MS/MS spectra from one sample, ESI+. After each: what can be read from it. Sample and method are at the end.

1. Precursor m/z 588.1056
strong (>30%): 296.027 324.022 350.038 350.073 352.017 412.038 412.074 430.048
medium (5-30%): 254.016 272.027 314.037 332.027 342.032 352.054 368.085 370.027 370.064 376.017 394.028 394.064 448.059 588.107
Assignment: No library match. Candidate ion formulas, none certain: C20H30NO15S2+ (score 0.26, explains 96%). Mass differences fit C6H8O6 to 412.074. CE 20.

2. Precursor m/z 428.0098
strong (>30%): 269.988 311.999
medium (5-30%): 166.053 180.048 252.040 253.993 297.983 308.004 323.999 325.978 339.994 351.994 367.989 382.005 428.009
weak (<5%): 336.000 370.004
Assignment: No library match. Candidate ion formulas, none certain: C15H10NO14+ (score 0.67, explains 86%). Assuming C15H10NO14+: fragments: 382.005 C14H8NO12+, 370.004 C13H8NO12+, 311.999 C11H6NO10+. CE 20.

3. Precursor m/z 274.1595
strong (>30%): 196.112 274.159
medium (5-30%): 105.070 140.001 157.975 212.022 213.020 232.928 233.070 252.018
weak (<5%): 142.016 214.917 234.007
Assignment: Ion formula probably C20H20N+. (p = 0.57). CE 20.
Assigned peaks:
274.159: precursor
196.112: C14H14N+ loss of C6H6
105.070: C8H9+ loss of C12H11N

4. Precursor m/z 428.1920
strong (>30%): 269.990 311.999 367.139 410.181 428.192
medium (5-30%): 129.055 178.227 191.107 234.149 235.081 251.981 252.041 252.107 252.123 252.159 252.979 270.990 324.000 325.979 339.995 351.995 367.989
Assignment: Ion formula probably C20H30NO9+. CE 20.

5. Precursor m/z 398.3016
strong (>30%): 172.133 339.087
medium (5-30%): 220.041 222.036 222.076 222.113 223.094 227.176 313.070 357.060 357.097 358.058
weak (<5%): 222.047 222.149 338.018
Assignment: Ion formula probably C21H40N3O4+. (p = 0.61). CE 15.
Chance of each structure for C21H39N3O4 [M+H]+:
CNC(C(=O)NC(C(=O)N(C)C(C=C(C)C(=O)O)C(C)C)C(C)(C)C)C(C)C (0.29)
none of these (0.71)
Assigned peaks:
227.176: C12H23N2O2+ loss of C9H17NO2
222.149: C13H20NO2+ loss of C8H20N2O2
172.133: C9H18NO2+

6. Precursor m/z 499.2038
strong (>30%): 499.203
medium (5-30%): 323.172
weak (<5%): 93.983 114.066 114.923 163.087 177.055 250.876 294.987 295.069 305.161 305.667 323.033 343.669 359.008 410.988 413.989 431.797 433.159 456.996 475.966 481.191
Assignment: Ion formula probably C21H31N4O10+. (p = 0.57). CE 20.
Assigned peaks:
499.203: precursor
323.172: C15H23N4O4+ loss of C6H8O6
295.069: C13H13NO7+•
177.055: C10H9O3+
163.087: C9H11N2O+
114.066: C4H8N3O+

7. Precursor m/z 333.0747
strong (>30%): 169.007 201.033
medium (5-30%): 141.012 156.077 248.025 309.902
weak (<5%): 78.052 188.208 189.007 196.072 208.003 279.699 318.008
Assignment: Ion formula probably C12H17N2O7S+. (p = 0.70). CE 20.
Chance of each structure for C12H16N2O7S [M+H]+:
COC(=O)Cc1cn(C2OC(CO)C(O)C2O)c(=S)[nH]c1=O (0.37)
COC(=O)Cc1cn(C2OC(CO)C(O)C2O)c(=O)[nH]c1=S (0.04)
COC(C=O)c1cn(C2OC(CO)C(O)C2O)c(=S)[nH]c1=O (0.03)
none of these (0.56)
Assigned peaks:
201.033: C7H9N2O3S+ loss of C5H8O4
189.007: C3H9O7S+ loss of C9H8N2
169.007: C6H5N2O2S+ loss of C6H12O5
141.012: C5H5N2OS+ loss of C7H12O6

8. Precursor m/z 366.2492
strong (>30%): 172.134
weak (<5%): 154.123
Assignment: Ion formula probably C17H36NO7+. (p = 0.66). CE 20.
Assigned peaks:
172.134: C9H18NO2+ loss of C8H18O5
154.123: C9H16NO+

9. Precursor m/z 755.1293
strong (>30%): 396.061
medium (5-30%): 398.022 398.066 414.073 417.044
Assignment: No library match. Formula: undetermined. CE 25.

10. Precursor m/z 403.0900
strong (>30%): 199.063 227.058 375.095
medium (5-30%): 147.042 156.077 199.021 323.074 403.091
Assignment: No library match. Candidate ion formulas, none certain: C12H20N4NaO8S+ (score 0.21, explains 88%). Mass differences fit CO to 375.095, C6H8O6 to 227.058. Low-mass fragments fit 156.077 C6H10N3O2+. CE 20.

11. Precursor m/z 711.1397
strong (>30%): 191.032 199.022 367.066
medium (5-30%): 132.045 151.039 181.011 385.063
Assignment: Ion formula probably C28H32NaO20+. (p = 0.79). CE 25.
Assigned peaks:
367.066: C16H15O10+
199.022: C6H8NaO6+
191.032: C8H8NaO4+
181.011: C6H6NaO5+
151.039: C8H7O3+

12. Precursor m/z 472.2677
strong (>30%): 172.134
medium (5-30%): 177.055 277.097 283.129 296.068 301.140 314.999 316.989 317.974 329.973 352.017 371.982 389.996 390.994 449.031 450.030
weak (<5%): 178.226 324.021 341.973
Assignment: Ion formula probably C25H39NNaO6+. (p = 0.57). CE 20.
Assigned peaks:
177.055: C10H9O3+
172.134: C9H18NO2+

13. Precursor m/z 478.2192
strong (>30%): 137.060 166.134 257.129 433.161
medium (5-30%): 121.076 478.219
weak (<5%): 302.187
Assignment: Ion formula probably C23H32N3O8+. This scan alone may not settle the call. (p = 0.72). CE 25.
Assigned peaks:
478.219: precursor
433.161: C21H25N2O8+ loss of C2H7N
302.187: C17H24N3O2+ loss of C6H8O6
257.129: C15H17N2O2+
166.134: C9H16N3+
137.060: C8H9O2+
121.076: C7H9N2+

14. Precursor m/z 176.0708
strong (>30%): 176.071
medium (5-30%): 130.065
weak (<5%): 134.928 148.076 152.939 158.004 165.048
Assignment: Ion formula probably C10H10NO2+. This spectrum alone may not be enough to confirm it. (p = 0.84). CE 10.
Chance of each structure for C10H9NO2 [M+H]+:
Indole-3-acetic acid, O=C(O)Cc1c[nH]c2ccccc12 (0.20)
none of these (0.80)
Assigned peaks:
176.071: precursor
148.076: C9H10NO+ loss of CO
130.065: C9H8N+ loss of CH2O2

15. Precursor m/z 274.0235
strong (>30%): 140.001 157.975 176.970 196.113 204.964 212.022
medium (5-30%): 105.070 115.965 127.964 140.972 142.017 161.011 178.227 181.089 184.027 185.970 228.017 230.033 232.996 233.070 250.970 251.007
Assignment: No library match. Formula: undetermined. Mass differences fit CO2 to 230.033, CH2O2 to 228.017. CE 20.

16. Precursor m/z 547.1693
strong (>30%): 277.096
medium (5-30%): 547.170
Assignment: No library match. Candidate ion formulas, none certain: C27H28N2NaO9+ (score 0.19, explains 51%). CE 20.

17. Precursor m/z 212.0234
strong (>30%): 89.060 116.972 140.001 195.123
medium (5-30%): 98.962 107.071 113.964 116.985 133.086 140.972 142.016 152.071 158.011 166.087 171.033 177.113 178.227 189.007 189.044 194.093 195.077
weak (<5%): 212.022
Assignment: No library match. Formula: undetermined. Low-mass fragments fit 89.060 C4H9O2+. Commonly read as 89.060 (polyethylene glycol unit), though other structures fit. CE 20.

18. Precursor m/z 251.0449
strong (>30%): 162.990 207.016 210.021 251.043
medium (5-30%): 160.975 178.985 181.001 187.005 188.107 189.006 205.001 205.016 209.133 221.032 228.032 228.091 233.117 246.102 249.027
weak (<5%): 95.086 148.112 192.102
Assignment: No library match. Formula: undetermined. CE 20.

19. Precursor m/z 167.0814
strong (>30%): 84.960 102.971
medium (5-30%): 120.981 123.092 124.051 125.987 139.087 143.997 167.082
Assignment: Ion formula probably C8H11N2O2+. This spectrum alone may not be enough to confirm it. Some main peaks are unassigned, so the spectrum may be mixed. CE 20.

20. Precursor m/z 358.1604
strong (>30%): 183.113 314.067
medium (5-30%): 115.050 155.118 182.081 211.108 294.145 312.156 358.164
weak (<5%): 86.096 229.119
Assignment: Ion formula probably C15H24N3O7+. This ion alone may not settle the call. (p = 0.53). CE 20.
Assigned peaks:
358.164: precursor
312.156: C14H22N3O5+ loss of CH2O2
294.145: C14H20N3O4+ loss of CH2O2 + H2O
229.119: C10H17N2O4+ loss of C5H7NO3
211.108: C10H15N2O3+ loss of C5H9NO4
183.113: C9H15N2O2+ loss of C6H9NO5
182.081: C9H12NO3+ loss of C6H12N2O4
155.118: C8H15N2O+
115.050: C4H7N2O2+
86.096: C5H12N+

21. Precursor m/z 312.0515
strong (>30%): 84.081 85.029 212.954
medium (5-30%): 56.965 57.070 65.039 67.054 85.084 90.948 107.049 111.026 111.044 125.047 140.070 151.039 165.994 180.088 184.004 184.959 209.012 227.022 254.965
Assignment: C11H15NNaO6S+; most likely C11H15NO6S as [M+Na]+. No structure assigned. Likely class: Carboxylic acids and derivatives. This scan alone may not settle the call. (p = 0.92). CE 60.
Assigned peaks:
209.012: C6H9O6S+ loss of C5H6NNa
184.004: C5H7NNaO3S+ loss of C6H8O3
165.994: C5H5NNaO2S+ loss of C6H10O4
151.039: C8H7O3+ loss of C3H8NNaO3S
140.070: C7H10NO2+ loss of C4H5NaO4S
125.047: C6H7NO2+•
111.044: C6H7O2+
111.026: C6H7S+
107.049: C7H7O+
85.029: C4H5O2+
84.081: C5H10N+
67.054: C5H7+
65.039: C5H5+
57.070: C4H9+

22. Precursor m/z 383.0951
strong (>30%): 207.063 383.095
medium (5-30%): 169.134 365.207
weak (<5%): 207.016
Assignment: Ion formula probably C15H20NaO10+. (p = 0.68). CE 20.
Assigned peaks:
383.095: precursor
207.063: C9H12NaO4+ loss of C6H8O6

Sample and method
Species named by the depositors: Homo sapiens
Data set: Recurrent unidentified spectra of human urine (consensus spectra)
